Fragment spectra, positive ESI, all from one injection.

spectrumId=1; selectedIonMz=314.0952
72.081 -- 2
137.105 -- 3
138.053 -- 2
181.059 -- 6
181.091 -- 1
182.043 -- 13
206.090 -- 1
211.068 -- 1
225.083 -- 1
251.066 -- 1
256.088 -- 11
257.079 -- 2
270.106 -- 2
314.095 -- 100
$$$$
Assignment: Likely formula C10H17N3O7 ([M+Na]+, ion C10H17N3NaO7+). Eluted at 34.0 min.
Structure candidates for C10H17N3O7 [M+Na]+, most likely first: NC(=O)CN(CCN(CC(=O)O)CC(=O)O)CC(=O)O: 37%; O=C(O)CNC(=O)CNCCN(CC(=O)O)CC(=O)O (in silico): 4%; O=C(O)CNCCN(CC(=O)O)CC(=O)NCC(=O)O (in silico): 3%; none of these: 56%

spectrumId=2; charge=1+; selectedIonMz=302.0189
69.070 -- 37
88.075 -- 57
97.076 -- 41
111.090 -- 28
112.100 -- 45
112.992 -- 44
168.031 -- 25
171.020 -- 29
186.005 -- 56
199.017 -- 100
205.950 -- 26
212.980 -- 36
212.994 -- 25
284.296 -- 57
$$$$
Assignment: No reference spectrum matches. Formula: undetermined. Low-mass fragments fit 97.076 C5H9N2+, 88.075 C4H10NO+, 69.070 C5H9+. Eluted at 32.6 min.

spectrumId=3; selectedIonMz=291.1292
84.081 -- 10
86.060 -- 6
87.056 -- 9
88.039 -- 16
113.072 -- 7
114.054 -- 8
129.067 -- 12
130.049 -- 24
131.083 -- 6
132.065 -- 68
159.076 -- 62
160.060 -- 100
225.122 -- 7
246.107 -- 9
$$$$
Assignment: Main product ions: 160.060 C6H10NO4+, 132.065 C5H10NO3+. [M+H]+ of C10H18N4O6; a weak lead is NC(=O)CN(CCN(CC(=O)O)CC(=O)O)CC(N)=O or something close to it. Class: Carboxylic acids and derivatives. Eluted at 33.8 min.
Structure candidates for C10H18N4O6 [M+H]+, most likely first: NC(=O)CN(CCN(CC(=O)O)CC(=O)O)CC(N)=O: 32%; NC(=O)CN(CCN(CC(N)=O)CC(=O)O)CC(=O)O: 15%; NC(=O)CN(CCN(CNC=O)CC(=O)O)COC=O: 4%; none of these: 49%

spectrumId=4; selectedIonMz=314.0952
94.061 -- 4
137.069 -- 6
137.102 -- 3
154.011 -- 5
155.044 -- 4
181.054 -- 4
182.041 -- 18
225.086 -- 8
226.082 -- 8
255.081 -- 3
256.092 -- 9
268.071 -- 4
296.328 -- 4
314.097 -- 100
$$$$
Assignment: Best ion formula, uncertain: C10H17N3NaO7+. Eluted at 33.4 min.

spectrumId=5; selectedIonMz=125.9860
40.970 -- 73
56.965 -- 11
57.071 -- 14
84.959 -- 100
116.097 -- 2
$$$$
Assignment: Reads as inorganic or metal-containing ion. Eluted at 35.1 min.

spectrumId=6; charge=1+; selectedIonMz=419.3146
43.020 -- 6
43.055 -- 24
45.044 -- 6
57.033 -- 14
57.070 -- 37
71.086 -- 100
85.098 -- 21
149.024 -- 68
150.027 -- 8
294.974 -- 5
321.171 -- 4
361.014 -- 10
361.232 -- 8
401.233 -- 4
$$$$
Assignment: [M+H]+ of C26H42O4; a weak lead is Diisononyl phthalate, CC(C)CCCCCCOC(=O)c1ccccc1C(=O)OCCCCCCC(C)C or something close to it. Class: Benzene and substituted derivatives. A better scan would help confirm this. Eluted at 52.7 min.
Structure candidates for C26H42O4 [M+H]+, most likely first: Diisononyl phthalate, CC(C)CCCCCCOC(=O)c1ccccc1C(=O)OCCCCCCC(C)C: 54%; Bis(3,5,5-trimethylhexyl) phthalate, CC(CCOC(=O)c1ccccc1C(=O)OCCC(C)CC(C)(C)C)CC(C)(C)C: 5%; bis(2,4-dimethylheptyl) benzene-1,2-dicarboxylate, CCCC(C)CC(C)COC(=O)c1ccccc1C(=O)OCC(C)CC(C)CCC: 3%; none of these: 38%

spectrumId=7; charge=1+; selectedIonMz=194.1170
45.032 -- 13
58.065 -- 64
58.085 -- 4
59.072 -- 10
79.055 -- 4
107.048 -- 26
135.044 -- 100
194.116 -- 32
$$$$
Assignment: [M]+ of C11H16NO2; a weak lead is (4-carboxyphenyl)methyl-trimethylazanium, C[N+](C)(C)Cc1ccc(C(=O)O)cc1 or something close to it. Eluted at 39.1 min.
Structure candidates for C11H16NO2 [M]+, most likely first: (4-carboxyphenyl)methyl-trimethylazanium, C[N+](C)(C)Cc1ccc(C(=O)O)cc1: 34%; (3-carboxyphenyl)methyl-trimethylazanium, C[N+](C)(C)Cc1cccc(C(=O)O)c1: 6%; none of these: 60%

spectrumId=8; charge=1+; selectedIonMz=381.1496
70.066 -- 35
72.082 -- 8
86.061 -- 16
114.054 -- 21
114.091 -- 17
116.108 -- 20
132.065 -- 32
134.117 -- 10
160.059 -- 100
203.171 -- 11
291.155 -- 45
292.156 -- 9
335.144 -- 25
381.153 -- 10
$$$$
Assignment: [M+H]+ of C14H24N2O10; best candidate, uncertain: EGTA, O=C(O)CN(CCOCCOCCN(CC(=O)O)CC(=O)O)CC(=O)O. Class: Carboxylic acids and derivatives. Eluted at 34.3 min.
Structure candidates for C14H24N2O10 [M+H]+, most likely first: EGTA, O=C(O)CN(CCOCCOCCN(CC(=O)O)CC(=O)O)CC(=O)O: 63%; O=COCN(CCOCCOCCN(CC(=O)O)CC(=O)O)COC=O: 6%; CCN(CC(=O)O)C(OCCOC(C(=O)O)N(CC)CC(=O)O)C(=O)O: 4%; CC(OCCN(CC(=O)O)CC(=O)O)OCCN(CC(=O)O)CC(=O)O: 4%; C=C(OO)N(CCOCCOCCN(CC(=O)O)CC(=O)O)C(=C)OO: 3%; none of these: 20%

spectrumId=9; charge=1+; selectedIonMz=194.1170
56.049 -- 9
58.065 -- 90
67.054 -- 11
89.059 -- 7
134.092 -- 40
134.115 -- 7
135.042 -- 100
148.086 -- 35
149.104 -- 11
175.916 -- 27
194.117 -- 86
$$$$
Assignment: Fragment formulas: 67.054 C5H7+, 58.065 C3H8N+, 56.049 C3H6N+. Likely formula C11H15NO2 ([M+H]+, ion C11H16NO2+). Much of the strong signal is not assigned to this ion. Eluted at 36.4 min.

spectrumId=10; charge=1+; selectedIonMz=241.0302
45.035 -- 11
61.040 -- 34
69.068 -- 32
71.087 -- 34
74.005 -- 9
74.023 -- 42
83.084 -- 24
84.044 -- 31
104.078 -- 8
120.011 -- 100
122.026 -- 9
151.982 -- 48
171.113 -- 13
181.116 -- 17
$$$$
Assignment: Main product ions: 122.026 C3H8NO2S+, 120.011 C3H6NO2S+, 84.044 C4H6NO+, 83.084 C6H11+, 74.023 C2H4NO2+, 74.005 C2H4NS+. Likely Cystine, NC(CSSCC(N)C(=O)O)C(=O)O (C6H12N2O4S2, [M+H]+). Class: Carboxylic acids and derivatives. Eluted at 33.3 min.
Structure candidates for C6H12N2O4S2 [M+H]+, most likely first: Cystine, NC(CSSCC(N)C(=O)O)C(=O)O: 89%; none of these: 11%

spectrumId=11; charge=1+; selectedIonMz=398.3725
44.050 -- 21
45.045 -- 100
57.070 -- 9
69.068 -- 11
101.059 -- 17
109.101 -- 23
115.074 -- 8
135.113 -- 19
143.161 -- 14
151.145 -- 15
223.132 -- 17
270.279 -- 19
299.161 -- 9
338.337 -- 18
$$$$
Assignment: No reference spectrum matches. Tentative formulas, best first: C23H48N3O2+ (score 0.19, explains 67%). Low-mass fragments fit 109.101 C8H13+, 57.070 C4H9+, 44.050 C2H6N+. Eluted at 52.1 min.

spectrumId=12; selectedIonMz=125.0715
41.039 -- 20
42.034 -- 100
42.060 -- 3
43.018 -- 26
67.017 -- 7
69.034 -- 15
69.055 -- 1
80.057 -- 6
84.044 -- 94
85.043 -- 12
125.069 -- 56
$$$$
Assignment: Best ion formula, uncertain: C6H9N2O+. A better scan would help confirm this. Eluted at 53.1 min.

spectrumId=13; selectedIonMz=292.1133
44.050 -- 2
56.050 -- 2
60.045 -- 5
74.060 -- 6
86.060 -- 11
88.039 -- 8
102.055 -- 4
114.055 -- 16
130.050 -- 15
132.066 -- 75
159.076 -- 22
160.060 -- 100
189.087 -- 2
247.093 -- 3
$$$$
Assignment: Main product ions: 160.060 C6H10NO4+, 132.066 C5H10NO3+. [M+H]+ of C10H17N3O7; best candidate, uncertain: NC(=O)CN(CCN(CC(=O)O)CC(=O)O)CC(=O)O. Class: Carboxylic acids and derivatives. Eluted at 33.4 min.
Structure candidates for C10H17N3O7 [M+H]+, most likely first: NC(=O)CN(CCN(CC(=O)O)CC(=O)O)CC(=O)O: 51%; none of these: 49%

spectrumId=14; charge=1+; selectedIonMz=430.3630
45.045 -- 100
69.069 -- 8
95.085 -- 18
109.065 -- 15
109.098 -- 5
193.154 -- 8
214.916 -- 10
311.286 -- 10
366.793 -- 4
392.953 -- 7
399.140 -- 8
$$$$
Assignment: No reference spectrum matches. Tentative formulas, best first: C23H48N3O4+ (score 0.54, explains 59%). If right, neutral C23H47N3O4, [M+H]+. Assuming C23H48N3O4+: fragment formulas: 109.065 C7H9O+, 95.085 C7H11+, 69.069 C5H9+. Eluted at 41.0 min.

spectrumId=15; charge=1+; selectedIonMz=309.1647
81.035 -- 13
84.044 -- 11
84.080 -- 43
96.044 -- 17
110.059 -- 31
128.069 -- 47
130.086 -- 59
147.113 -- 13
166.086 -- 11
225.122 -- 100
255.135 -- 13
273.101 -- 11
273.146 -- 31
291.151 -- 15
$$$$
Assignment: Likely fructosyl-lysine, NC(CCCCNCC(=O)C(O)C(O)C(O)CO)C(=O)O (C12H24N2O7, [M+H]+). Class: Carboxylic acids and derivatives. Eluted at 33.8 min.
Structure candidates for C12H24N2O7 [M+H]+, most likely first: fructosyl-lysine, NC(CCCCNCC(=O)C(O)C(O)C(O)CO)C(=O)O: 77%; none of these: 23%

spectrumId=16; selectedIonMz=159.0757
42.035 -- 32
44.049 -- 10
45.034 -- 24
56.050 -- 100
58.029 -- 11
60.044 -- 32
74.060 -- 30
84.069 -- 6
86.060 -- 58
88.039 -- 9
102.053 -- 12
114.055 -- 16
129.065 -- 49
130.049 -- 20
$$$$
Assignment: Likely formula C6H10N2O3 ([M+H]+, ion C6H11N2O3+). Eluted at 33.5 min.

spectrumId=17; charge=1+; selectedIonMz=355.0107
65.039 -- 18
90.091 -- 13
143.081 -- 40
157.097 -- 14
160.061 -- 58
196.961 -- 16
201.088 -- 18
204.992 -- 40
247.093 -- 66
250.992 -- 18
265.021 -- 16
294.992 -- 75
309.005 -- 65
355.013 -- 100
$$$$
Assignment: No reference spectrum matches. Formula: undetermined. Mass differences fit CH2O2 to 309.005. Low-mass fragments fit 90.091 C4H12NO+, 65.039 C5H5+. Eluted at 34.4 min.

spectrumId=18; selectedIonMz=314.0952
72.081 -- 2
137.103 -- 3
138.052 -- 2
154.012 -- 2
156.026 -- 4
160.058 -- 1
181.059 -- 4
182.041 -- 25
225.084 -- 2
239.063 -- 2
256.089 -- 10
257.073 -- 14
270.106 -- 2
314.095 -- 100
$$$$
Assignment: Fragment formulas: 257.073 C8H14N2NaO6+, 256.089 C8H15N3NaO5+. [M+Na]+ of C10H17N3O7; best candidate, uncertain: NC(=O)CN(CCN(CC(=O)O)CC(=O)O)CC(=O)O. Class: Carboxylic acids and derivatives. Eluted at 34.5 min.
Structure candidates for C10H17N3O7 [M+Na]+, most likely first: NC(=O)CN(CCN(CC(=O)O)CC(=O)O)CC(=O)O: 52%; O=C(O)CNC(=O)CNCCN(CC(=O)O)CC(=O)O (in silico): 4%; none of these: 44%

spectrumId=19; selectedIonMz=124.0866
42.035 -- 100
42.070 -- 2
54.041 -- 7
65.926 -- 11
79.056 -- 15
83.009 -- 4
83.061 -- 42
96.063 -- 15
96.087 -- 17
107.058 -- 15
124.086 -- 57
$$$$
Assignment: Composition C6H10N3+; not identified further. A better scan would help confirm this. Eluted at 39.3 min.

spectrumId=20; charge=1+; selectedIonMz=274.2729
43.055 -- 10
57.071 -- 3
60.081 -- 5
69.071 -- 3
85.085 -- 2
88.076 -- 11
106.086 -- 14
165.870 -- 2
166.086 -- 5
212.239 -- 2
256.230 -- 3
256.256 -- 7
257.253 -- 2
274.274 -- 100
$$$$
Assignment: Composition C16H36NO2+; not identified further. Eluted at 33.8 min.
Structure candidates, most likely first: Palmitic acid, CCCCCCCCCCCCCCCC(=O)O as [M+NH4]+: 30%; Lauryldiethanolamine, CCCCCCCCCCCCN(CCO)CCO as [M+H]+: 7%; none of these: 63%

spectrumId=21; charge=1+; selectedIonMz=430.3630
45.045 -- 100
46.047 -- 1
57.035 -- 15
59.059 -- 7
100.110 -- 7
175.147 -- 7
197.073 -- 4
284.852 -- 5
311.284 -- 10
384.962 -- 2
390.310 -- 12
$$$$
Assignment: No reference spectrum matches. Tentative formulas, best first: C23H48N3O4+ (score 0.08, explains 36%). Eluted at 36.5 min.

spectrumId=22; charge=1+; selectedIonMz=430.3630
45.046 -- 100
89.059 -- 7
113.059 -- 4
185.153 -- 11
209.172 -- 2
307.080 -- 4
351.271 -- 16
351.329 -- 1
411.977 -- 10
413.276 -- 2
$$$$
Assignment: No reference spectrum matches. Tentative formulas, best first: C23H48N3O4+ (score 0.15, explains 58%). Low-mass fragments fit 89.059 C4H9O2+. Eluted at 42.9 min.

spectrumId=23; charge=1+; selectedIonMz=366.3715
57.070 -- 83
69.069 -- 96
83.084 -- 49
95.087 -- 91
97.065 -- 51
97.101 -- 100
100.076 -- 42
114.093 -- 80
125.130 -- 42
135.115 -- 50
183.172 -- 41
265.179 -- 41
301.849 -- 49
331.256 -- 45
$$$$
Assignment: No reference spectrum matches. Formula: undetermined. Low-mass fragments fit 97.101 C7H13+, 97.065 C6H9O+, 83.084 C6H11+, 69.069 C5H9+, 57.070 C4H9+. Eluted at 52.2 min.

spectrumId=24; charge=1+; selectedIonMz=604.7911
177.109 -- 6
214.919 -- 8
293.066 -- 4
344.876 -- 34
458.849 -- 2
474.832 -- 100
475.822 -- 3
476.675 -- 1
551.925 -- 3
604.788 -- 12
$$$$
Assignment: Reads as inorganic or metal-containing ion. Eluted at 35.2 min.

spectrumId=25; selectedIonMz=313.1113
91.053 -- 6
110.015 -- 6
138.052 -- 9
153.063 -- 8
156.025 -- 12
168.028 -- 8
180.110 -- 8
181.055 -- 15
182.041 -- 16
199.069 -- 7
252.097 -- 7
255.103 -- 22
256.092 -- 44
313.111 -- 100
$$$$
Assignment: Best ion formula, uncertain: C10H18N4NaO6+. Eluted at 34.6 min.

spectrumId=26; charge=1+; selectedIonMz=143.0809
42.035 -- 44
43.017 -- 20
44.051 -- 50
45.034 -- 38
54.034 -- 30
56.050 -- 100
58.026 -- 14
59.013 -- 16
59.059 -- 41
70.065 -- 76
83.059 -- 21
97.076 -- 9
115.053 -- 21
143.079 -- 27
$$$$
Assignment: Likely formula C6H10N2O2 ([M+H]+, ion C6H11N2O2+). Eluted at 34.5 min.

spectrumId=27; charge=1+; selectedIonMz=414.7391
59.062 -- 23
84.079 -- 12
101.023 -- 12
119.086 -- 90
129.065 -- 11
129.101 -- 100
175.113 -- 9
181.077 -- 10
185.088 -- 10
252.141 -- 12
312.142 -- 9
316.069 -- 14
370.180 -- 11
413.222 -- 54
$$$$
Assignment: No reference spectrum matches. Formula: undetermined. Low-mass fragments fit 129.065 C5H9N2O2+, 119.086 C9H11+, 101.023 C4H5O3+. Eluted at 36.8 min.

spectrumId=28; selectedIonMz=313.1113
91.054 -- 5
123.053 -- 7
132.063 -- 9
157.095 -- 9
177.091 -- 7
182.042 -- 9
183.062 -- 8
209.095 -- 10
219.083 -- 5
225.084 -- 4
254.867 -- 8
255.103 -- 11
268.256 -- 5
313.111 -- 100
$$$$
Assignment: Likely formula C10H18N4O6 ([M+Na]+, ion C10H18N4NaO6+). A better scan would help confirm this. Eluted at 33.3 min.

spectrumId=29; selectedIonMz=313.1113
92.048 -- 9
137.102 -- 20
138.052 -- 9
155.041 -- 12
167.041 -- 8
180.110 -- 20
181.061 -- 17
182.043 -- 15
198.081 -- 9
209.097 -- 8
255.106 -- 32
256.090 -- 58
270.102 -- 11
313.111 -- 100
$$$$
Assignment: Best ion formula, uncertain: C10H18N4NaO6+. Eluted at 33.9 min.
Structure candidates for C10H18N4O6 [M+Na]+, most likely first: NC(=O)CN(CCN(CC(N)=O)CC(=O)O)CC(=O)O: 22%; Thr-Asn-Gly, CC(O)C(N)C(=O)NC(CC(N)=O)C(=O)NCC(=O)O: 5%; none of these: 73%

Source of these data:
Sample origin: Homo sapiens
Instrument: 6545 Q-TOF LC/MS
Title: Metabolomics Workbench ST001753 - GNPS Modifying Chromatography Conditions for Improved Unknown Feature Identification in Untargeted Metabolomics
